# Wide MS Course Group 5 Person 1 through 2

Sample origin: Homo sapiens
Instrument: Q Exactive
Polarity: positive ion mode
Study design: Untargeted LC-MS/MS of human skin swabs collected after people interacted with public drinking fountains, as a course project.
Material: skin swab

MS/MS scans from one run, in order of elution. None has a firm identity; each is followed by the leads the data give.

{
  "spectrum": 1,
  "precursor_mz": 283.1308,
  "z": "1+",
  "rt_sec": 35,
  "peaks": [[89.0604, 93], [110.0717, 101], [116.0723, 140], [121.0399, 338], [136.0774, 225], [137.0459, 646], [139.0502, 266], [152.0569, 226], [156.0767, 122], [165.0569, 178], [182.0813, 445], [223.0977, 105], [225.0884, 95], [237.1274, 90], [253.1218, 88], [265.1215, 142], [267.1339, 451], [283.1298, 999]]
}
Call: Precursor loses H2O to 265.1215, CH2O to 253.1218. By mass alone: 139.0502 C6H7N2O2+, 137.0459 C5H5N4O+, 89.0604 C4H9O2+. No confident formula. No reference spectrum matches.

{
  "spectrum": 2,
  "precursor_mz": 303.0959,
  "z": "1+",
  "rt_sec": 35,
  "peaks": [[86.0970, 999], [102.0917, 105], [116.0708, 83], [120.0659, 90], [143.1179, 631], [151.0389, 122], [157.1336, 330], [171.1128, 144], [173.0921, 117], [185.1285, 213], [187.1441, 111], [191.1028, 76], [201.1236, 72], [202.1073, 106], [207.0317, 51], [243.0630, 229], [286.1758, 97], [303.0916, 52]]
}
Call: By mass alone: 173.0921 C7H13N2O3+, 143.1179 C7H15N2O+, 120.0659 C4H10NO3+, 116.0708 C5H10NO2+, 102.0917 C5H12NO+, 86.0970 C5H12N+. No confident formula. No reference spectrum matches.

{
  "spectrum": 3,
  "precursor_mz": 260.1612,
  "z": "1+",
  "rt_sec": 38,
  "peaks": [[83.0609, 142, "C4H7N2+"], [84.0449, 505, "C4H6NO+"], [84.0813, 93, "C5H10N+"], [85.0402, 82, "C3H5N2O+"], [86.0970, 730, "C5H12N+"], [102.0553, 113, "C4H8NO2+"], [126.0915, 208, "C7H12NO+"], [129.0659, 141, "C5H9N2O2+"], [132.1020, 708, "C6H14NO2+"], [133.1056, 42], [143.1178, 64, "C7H15N2O+"], [196.1446, 67, "C10H18N3O+ (loss of CH2O2 + H2O)"], [197.1284, 999, "C10H17N2O2+ (loss of CH5NO2)"], [198.1317, 97], [225.1233, 78, "C11H17N2O3+ (loss of H2O + NH3)"], [242.1498, 428, "C11H20N3O3+ (loss of H2O)"], [243.1334, 706, "C11H19N2O4+ (loss of NH3)"], [244.1364, 94]]
}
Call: [M+H]+ of C11H21N3O4; a weak lead is Gln-Leu, CC(C)CC(NC(=O)C(N)CCC(N)=O)C(=O)O or something close to it. Class: Carboxylic acids and derivatives. Estimated probability 0.52.
Ranked candidates for C11H21N3O4 [M+H]+: Gln-Leu, CC(C)CC(NC(=O)C(N)CCC(N)=O)C(=O)O (0.52); Gln-Ile, CCC(C)C(NC(=O)C(N)CCC(N)=O)C(=O)O (0.05); not listed (0.43)

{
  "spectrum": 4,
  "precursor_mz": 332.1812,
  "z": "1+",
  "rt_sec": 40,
  "peaks": [[84.0813, 143, "C5H10N+"], [86.0969, 999, "C5H12N+"], [90.0563, 112], [130.0500, 114, "C5H8NO3+"], [132.1036, 173], [137.0596, 184, "C8H9O2+"], [149.0599, 111, "C9H9O2+"], [157.0609, 138, "C6H9N2O3+"], [159.0918, 97, "C10H11N2+"], [173.1310, 100], [175.0739, 186, "C9H9N3O+•"], [185.1650, 197, "C10H21N2O+"], [197.1283, 210, "C10H17N2O2+"], [202.0825, 98, "C7H12N3O4+"], [215.1388, 206, "C10H19N2O3+"], [219.1336, 103, "C9H19N2O4+"], [270.1446, 108, "C12H20N3O4+ (loss of C2H6O2)"], [315.1663, 113]]
}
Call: Ion formula probably C14H26N3O6+. Estimated probability 0.57.

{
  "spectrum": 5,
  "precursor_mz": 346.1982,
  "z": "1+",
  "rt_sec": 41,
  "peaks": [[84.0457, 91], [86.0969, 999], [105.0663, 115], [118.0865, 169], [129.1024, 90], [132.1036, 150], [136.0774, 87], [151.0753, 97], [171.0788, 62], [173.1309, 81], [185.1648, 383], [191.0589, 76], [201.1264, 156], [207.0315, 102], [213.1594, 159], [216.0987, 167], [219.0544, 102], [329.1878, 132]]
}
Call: By mass alone: 129.1024 C6H13N2O+, 118.0865 C5H12NO2+, 105.0663 C3H9N2O2+, 86.0969 C5H12N+. No confident formula. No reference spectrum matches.

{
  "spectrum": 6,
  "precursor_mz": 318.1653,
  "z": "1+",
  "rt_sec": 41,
  "peaks": [[86.0970, 625, "C5H12N+"], [110.0715, 120, "C5H8N3+"], [115.0868, 110, "C5H11N2O+"], [116.0710, 171, "C5H10NO2+"], [118.0878, 98], [129.1038, 112], [132.1019, 103, "C6H14NO2+"], [148.9901, 99], [157.0496, 107, "C7H9O4+"], [159.0939, 297], [161.0927, 112, "C6H13N2O3+"], [170.0601, 135, "C11H8NO+"], [173.1310, 97], [189.0877, 106, "C7H13N2O4+"], [201.1232, 564, "C9H17N2O3+"], [207.0316, 193], [229.1180, 119, "C10H17N2O4+ (loss of C3H7NO2)"], [259.1150, 999]]
}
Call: Ion C13H24N3O6+, likely [M+H]+ of C13H23N3O6; structure open. Estimated probability 0.88.

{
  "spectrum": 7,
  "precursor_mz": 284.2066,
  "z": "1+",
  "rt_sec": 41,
  "peaks": [[89.0602, 544, "C4H9O2+"], [133.0860, 523, "C6H13O3+"], [151.0965, 50, "C6H15O4+"], [177.1121, 101], [183.1129, 49], [239.1487, 999, "C10H23O6+ (loss of C2H7N)"], [240.1520, 134]]
}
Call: [M+NH4]+ of C12H26O6; best candidate, uncertain: 3,6,9,12,15-Pentaoxaheptadecan-1-ol, CCOCCOCCOCCOCCOCCO. Class: Organooxygen compounds. Estimated probability 0.54.
Ranked candidates for C12H26O6 [M+NH4]+: 3,6,9,12,15-Pentaoxaheptadecan-1-ol, CCOCCOCCOCCOCCOCCO (0.54); not listed (0.46)

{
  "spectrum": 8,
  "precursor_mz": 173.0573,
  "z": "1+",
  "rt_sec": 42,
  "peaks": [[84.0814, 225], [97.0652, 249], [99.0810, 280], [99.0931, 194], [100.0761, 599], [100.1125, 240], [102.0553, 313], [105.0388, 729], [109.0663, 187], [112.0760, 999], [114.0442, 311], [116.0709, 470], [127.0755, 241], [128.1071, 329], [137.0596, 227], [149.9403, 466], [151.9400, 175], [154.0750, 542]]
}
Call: By mass alone: 102.0553 C4H8NO2+, 97.0652 C6H9O+. No confident formula. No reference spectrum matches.

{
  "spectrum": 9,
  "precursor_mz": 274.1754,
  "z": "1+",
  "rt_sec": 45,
  "peaks": [[84.0459, 139], [84.0814, 201, "C5H10N+"], [86.0970, 999, "C5H12N+"], [97.0652, 261, "C6H9O+"], [99.0567, 137], [113.0726, 156], [117.0675, 310], [129.1024, 419, "C6H13N2O+"], [132.1019, 613, "C6H14NO2+"], [143.1197, 222], [145.0607, 353, "C5H9N2O3+"], [151.0753, 224, "C9H11O2+"], [169.0859, 450, "C9H13O3+"], [189.1261, 302, "C11H15N3+•"], [211.1442, 438, "C11H19N2O2+ (loss of CH5NO2)"], [215.0921, 309], [229.1184, 218, "C10H17N2O4+ (loss of C2H7N)"], [257.1541, 508]]
}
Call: Ion formula probably C12H24N3O4+. Estimated probability 0.63.

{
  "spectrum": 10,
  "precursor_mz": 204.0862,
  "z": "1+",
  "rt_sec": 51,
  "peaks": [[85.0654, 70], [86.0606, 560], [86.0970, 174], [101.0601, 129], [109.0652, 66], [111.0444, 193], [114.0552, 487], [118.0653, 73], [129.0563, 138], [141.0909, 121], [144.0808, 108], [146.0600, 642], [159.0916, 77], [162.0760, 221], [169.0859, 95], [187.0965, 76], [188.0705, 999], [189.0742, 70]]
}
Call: Ion formula probably C8H14NO5+. Some main peaks are unassigned, so the spectrum may be mixed.

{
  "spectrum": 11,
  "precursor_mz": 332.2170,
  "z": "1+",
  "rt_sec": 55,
  "peaks": [[84.0459, 73], [84.0822, 80], [86.0970, 999, "C5H12N+"], [130.0670, 93], [132.0823, 81], [132.1037, 106], [144.0807, 122, "C10H10N+"], [149.0599, 195, "C9H9O2+"], [159.0916, 256, "C10H11N2+"], [170.0623, 104], [185.1649, 288, "C10H21N2O+"], [187.1082, 109, "C8H15N2O3+"], [199.1804, 215, "C11H23N2O+"], [201.1268, 77, "C14H17O+"], [213.1632, 114], [227.1788, 72], [301.1369, 94], [317.1131, 161]]
}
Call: Ion C15H30N3O5+, likely [M+H]+ of C15H29N3O5; structure open. Estimated probability 0.78.
Ranked candidates for C15H29N3O5 [M+H]+: Leu-Leu-Ser, CC(C)CC(N)C(=O)NC(CC(C)C)C(=O)NC(CO)C(=O)O (0.06); Leu-Ser-Leu, CC(C)CC(N)C(=O)NC(CO)C(=O)NC(CC(C)C)C(=O)O (0.06); Leu-Ile-Ser, CCC(C)C(NC(=O)C(N)CC(C)C)C(=O)NC(CO)C(=O)O (0.05); Ile-Ile-Ser, CCC(C)C(N)C(=O)NC(C(=O)NC(CO)C(=O)O)C(C)CC (0.05); Ile-Ser-Ile, CCC(C)C(N)C(=O)NC(CO)C(=O)NC(C(=O)O)C(C)CC (0.04); not listed (0.74)

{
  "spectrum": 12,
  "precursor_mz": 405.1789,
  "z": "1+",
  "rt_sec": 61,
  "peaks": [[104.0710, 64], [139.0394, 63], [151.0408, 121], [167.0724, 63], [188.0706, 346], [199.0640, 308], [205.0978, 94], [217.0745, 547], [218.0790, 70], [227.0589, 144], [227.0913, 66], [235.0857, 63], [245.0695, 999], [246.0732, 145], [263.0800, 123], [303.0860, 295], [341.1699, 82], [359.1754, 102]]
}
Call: Precursor loses CH2O2 to 359.1754. By mass alone: 139.0394 C7H7O3+, 104.0710 C4H10NO2+. No confident formula. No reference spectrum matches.

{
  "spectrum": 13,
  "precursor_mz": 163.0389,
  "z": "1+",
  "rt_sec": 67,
  "peaks": [[80.9456, 109], [89.0390, 130, "C7H5+ (loss of C2H2O3)"], [98.9558, 40], [105.0338, 152, "C7H5O+ (loss of C2H2O2)"], [107.0494, 73, "C7H7O+ (loss of C2O2)"], [116.9664, 322], [117.0336, 209, "C8H5O+ (loss of CH2O2)"], [123.0806, 171], [131.0490, 42], [135.0441, 596, "C8H7O2+ (loss of CO)"], [136.0474, 62], [139.9821, 814], [140.9821, 75], [141.9787, 38], [145.0283, 414, "C9H5O2+ (loss of H2O)"], [146.0317, 43], [163.0389, 999, "precursor"]]
}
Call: Ion formula C9H7O3+; adduct and structure open. May be an in-source fragment. Estimated probability 0.99.

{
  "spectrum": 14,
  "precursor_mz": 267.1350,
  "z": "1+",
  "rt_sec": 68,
  "peaks": [[84.0457, 19], [95.0869, 15], [99.0455, 26], [109.0661, 14], [110.0716, 104], [120.0810, 180, "C8H10N+"], [121.0858, 16], [136.0771, 17], [149.0612, 17], [156.0789, 18], [166.0862, 292, "C9H12NO2+"], [167.0899, 33], [207.0990, 120], [209.0820, 38, "C11H13O4+ (loss of C2H6N2)"], [221.1291, 49, "C12H17N2O2+ (loss of CH2O2)"], [223.1590, 17], [249.1264, 45], [267.1333, 999, "precursor"]]
}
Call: [M+H]+ of C13H18N2O4; a weak lead is H-Thr-Phe-OH, CC(O)C(N)C(=O)NC(Cc1ccccc1)C(=O)O or something close to it. A better scan would help confirm this. Estimated probability 0.60.
Ranked candidates for C13H18N2O4 [M+H]+: H-Thr-Phe-OH, CC(O)C(N)C(=O)NC(Cc1ccccc1)C(=O)O (0.60); not listed (0.40)

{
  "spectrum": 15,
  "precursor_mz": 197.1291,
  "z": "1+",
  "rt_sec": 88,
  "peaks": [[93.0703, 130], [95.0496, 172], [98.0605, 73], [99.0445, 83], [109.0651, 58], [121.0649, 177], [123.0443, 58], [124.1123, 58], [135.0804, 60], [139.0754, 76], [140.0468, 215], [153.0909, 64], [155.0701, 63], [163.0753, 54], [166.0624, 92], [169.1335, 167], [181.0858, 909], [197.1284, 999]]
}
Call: Ion formula probably C10H17N2O2+.

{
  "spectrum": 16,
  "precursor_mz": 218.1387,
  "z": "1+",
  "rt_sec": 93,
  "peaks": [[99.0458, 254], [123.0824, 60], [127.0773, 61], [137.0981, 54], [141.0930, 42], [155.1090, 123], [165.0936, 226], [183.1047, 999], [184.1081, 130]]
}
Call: Ion formula C10H20NO4+; adduct and structure open. Another ion of the same compound would help confirm this.

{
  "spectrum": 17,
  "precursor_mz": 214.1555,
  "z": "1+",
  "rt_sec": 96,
  "peaks": [[95.0496, 50, "C6H7O+"], [95.0861, 40, "C7H11+"], [99.0444, 55, "C5H7O2+"], [109.1015, 107, "C8H13+"], [113.0600, 44, "C6H9O2+"], [137.0961, 115, "C9H13O+ (loss of CH7N3O)"], [154.1226, 999, "C9H16NO+ (loss of CH4N2O)"], [155.1263, 105], [170.1539, 269], [171.1491, 409, "C9H19N2O+ (loss of HNCO)"], [172.1524, 43], [181.0856, 54], [197.1297, 53]]
}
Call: Ion C10H20N3O2+, likely [M+H]+ of C10H19N3O2; structure open. Estimated probability 0.85.

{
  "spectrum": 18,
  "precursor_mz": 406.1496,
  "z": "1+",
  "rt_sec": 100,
  "peaks": [[87.0446, 76, "C4H7O2+"], [104.0710, 286, "C4H10NO2+"], [123.0443, 123, "C7H7O2+"], [139.0390, 98, "C7H7O3+"], [147.0440, 54, "C9H7O2+"], [151.0390, 498, "C8H7O3+"], [152.0423, 47], [163.0389, 41, "C9H7O3+"], [165.0545, 52, "C9H9O3+"], [181.0495, 65, "C9H9O4+"], [193.0495, 49, "C10H9O4+"], [303.0861, 999, "C16H15O6+"], [304.0895, 208], [347.1673, 218]]
}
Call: Ion C20H24NO8+, likely [M+H]+ of C20H23NO8; structure open. Estimated probability 0.75.
Ranked candidates for C20H23NO8 [M+H]+: O=C(O)CCCNCc1c(O)cc(O)c2c1OC(c1ccc(O)c(O)c1)C(O)C2 (in silico) (0.14); not listed (0.86)

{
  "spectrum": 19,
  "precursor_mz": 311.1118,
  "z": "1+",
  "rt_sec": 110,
  "peaks": [[103.0405, 194], [191.0732, 115], [192.0781, 194, "C11H12O3+•"], [197.0807, 525, "C10H13O4+"], [206.0574, 320, "C11H10O4+•"], [209.0806, 118, "C11H13O4+"], [211.0752, 286, "C14H11O2+"], [220.0729, 115, "C12H12O4+•"], [221.0806, 999, "C12H13O4+ (loss of C3H6O3)"], [222.0845, 169], [223.0999, 205], [225.0911, 124], [236.0677, 436, "C12H12O5+•"], [247.1006, 125], [251.0907, 395, "C13H15O5+ (loss of C2H4O2)"], [275.0966, 171], [293.1528, 212], [311.1151, 190, "precursor"]]
}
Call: Ion formula probably C15H19O7+. Estimated probability 0.51.

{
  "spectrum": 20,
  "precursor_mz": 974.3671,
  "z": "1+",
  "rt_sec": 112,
  "peaks": [[97.0288, 53, "C5H5O2+"], [115.0393, 79, "C5H7O3+"], [133.0495, 68, "C5H9O4+"], [153.0546, 103, "C8H9O3+"], [167.0725, 41], [185.0808, 999, "C9H13O4+"], [186.0842, 88], [194.0573, 64], [197.0807, 64, "C10H13O4+"], [209.0808, 217, "C11H13O4+"], [227.0912, 161, "C11H15O5+"], [251.0912, 56, "C13H15O5+"], [263.0913, 52, "C14H15O5+"], [281.1017, 160, "C14H17O6+"], [299.1120, 43, "C14H19O7+"], [317.1226, 56, "C14H21O8+"], [347.1331, 41, "C15H23O9+"], [498.1493, 64, "C36H20NO2+"]]
}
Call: Ion formula probably C40H64NO26+. Estimated probability 0.67.

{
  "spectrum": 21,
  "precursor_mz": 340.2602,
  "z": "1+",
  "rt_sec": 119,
  "peaks": [[86.0970, 113, "C5H12N+"], [96.0812, 209, "C6H10N+"], [99.0446, 44, "C5H7O2+"], [109.0652, 47, "C7H9O+"], [110.0718, 72, "C5H8N3+"], [113.1077, 106, "C6H13N2+"], [114.0916, 235, "C6H12NO+"], [121.0400, 45, "C6H5N2O+"], [123.0804, 48, "C8H11O+"], [139.0502, 53, "C6H7N2O2+"], [209.1648, 545, "C12H21N2O+"], [210.1685, 78], [226.1914, 60, "C12H24N3O+"], [227.1753, 245, "C12H23N2O2+"], [322.2486, 952, "C18H32N3O2+ (loss of H2O)"], [323.1533, 46], [323.2517, 255], [340.2592, 999, "precursor"]]
}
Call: [M+H]+ of C18H33N3O3; best candidate, uncertain: O=C1CCCCCNC(=O)CCCCCNC(=O)CCCCCN1. Estimated probability 0.51.
Ranked candidates: O=C1CCCCCNC(=O)CCCCCNC(=O)CCCCCN1 as [M+H]+ (0.51); 6-[6-(6-aminohexanoylamino)hexanoylamino]hexanoic acid, NCCCCCC(=O)NCCCCCC(=O)NCCCCCC(=O)O as [M+H-H2O]+ (0.04); not listed (0.45)

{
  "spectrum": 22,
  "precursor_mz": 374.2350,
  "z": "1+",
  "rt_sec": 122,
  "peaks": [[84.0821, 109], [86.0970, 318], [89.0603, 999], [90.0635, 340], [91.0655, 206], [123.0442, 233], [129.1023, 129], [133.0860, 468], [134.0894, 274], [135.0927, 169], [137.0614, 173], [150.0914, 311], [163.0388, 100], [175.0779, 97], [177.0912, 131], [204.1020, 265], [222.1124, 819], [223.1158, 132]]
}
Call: By mass alone: 150.0914 C9H12NO+, 133.0860 C6H13O3+, 129.1023 C6H13N2O+, 123.0442 C7H7O2+, 89.0603 C4H9O2+, 86.0970 C5H12N+. Tentative formulas, best first: C19H36NO4S+ (49% of fragment height). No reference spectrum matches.

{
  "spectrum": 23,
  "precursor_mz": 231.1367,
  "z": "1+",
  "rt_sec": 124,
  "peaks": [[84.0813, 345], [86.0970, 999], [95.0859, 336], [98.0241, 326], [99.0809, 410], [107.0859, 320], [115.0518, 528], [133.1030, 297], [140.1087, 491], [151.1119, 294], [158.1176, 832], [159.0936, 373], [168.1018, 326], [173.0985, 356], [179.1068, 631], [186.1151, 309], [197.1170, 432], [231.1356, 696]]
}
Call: Precursor loses CH3NO to 186.1151. By mass alone: 151.1119 C10H15O+, 107.0859 C8H11+, 99.0809 C6H11O+, 95.0859 C7H11+, 86.0970 C5H12N+, 84.0813 C5H10N+. No confident formula. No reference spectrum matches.

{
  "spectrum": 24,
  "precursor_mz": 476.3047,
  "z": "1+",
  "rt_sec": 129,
  "peaks": [[85.0289, 210, "C4H5O2+"], [86.0971, 93], [87.0446, 175, "C4H7O2+"], [89.0602, 999, "C4H9O2+ (*CCOCCO)"], [97.0289, 199, "C5H5O2+"], [107.0495, 471, "C7H7O+"], [115.0392, 275, "C5H7O3+"], [133.0497, 205, "C5H9O4+"], [133.0860, 776, "C6H13O3+ (*CCOCCOCCO)"], [134.0890, 65], [145.0495, 88, "C6H9O4+"], [149.0597, 110, "C9H9O2+"], [149.0961, 251, "C10H13O+"], [177.1120, 252, "C8H17O4+ (*CCOCCOCCOCCO)"], [215.1072, 60, "C14H15O2+"], [216.1228, 69, "C10H18NO4+"], [415.2535, 360, "C18H39O10+ (*OCCOCCOCCOCCOCCOCCOCCOCCOCCO)"], [416.2558, 74]]
}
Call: [M+NH4]+ of C20H42O11, probably decaethylene glycol, OCCOCCOCCOCCOCCOCCOCCOCCOCCOCCO. Estimated probability 0.83.
Ranked candidates for C20H42O11 [M+NH4]+: decaethylene glycol, OCCOCCOCCOCCOCCOCCOCCOCCOCCOCCO (0.83); not listed (0.17)

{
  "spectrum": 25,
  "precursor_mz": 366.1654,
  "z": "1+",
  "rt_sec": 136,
  "peaks": [[136.0757, 41, "C8H10NO+"], [150.0662, 46, "C7H8N3O+"], [234.1021, 56, "C15H12N3+"], [234.1236, 999, "C12H16N3O2+"], [235.1268, 178]]
}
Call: Ion formula probably C17H24N3O6+. This spectrum alone may not be enough to confirm it. Estimated probability 0.61.
